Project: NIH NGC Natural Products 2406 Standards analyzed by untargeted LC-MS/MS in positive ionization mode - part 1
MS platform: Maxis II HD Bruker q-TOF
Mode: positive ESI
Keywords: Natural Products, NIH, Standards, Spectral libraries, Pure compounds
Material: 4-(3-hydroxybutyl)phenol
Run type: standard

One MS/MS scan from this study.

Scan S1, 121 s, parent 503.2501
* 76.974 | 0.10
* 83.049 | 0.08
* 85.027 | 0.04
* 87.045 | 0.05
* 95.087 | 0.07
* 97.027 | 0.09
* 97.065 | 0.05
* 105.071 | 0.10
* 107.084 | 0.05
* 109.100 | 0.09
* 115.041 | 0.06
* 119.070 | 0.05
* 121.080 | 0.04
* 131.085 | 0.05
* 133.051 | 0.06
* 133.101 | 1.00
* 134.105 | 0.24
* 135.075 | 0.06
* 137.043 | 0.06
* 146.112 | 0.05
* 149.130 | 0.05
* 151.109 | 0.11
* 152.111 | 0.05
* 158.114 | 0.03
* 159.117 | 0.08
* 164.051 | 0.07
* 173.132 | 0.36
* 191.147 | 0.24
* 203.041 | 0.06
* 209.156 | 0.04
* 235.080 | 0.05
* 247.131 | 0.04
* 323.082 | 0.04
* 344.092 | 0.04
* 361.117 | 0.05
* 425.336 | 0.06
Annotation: Ion C24H39O11+, likely [M+H]+ of C24H38O11; structure open.
Peak formulas, by exact mass: 83.049 C5H7O+; 87.045 C4H7O2+; 95.087 C7H11+; 97.027 C5H5O2+; 97.065 C6H9O+; 105.071 C8H9+; 107.084 C8H11+; 109.100 C8H13+; 115.041 C5H7O3+; 119.070 C5H11O3+; 131.085 C10H11+; 133.051 C5H9O4+; 133.101 C10H13+; 137.043 C4H9O5+; 159.117 C12H15+; 173.132 C13H17+; 203.041 C4H11O9+; 235.080 C9H15O7+; 247.131 C15H19O3+
Possible structures for C24H38O11 [M+H]+ (probability): CC1=CC(=O)CC(C)(C)C1C=CC(C)OC1OC(CO)C(O)C(O)C1OC1OCC(O)(CO)C1O, p=0.06; CC1=CC(=O)CC(C)(C)C1C=CC(C)OC1OC(COC2OC(CO)C(O)C2O)C(O)C(O)C1O, p=0.05; not listed, p=0.89
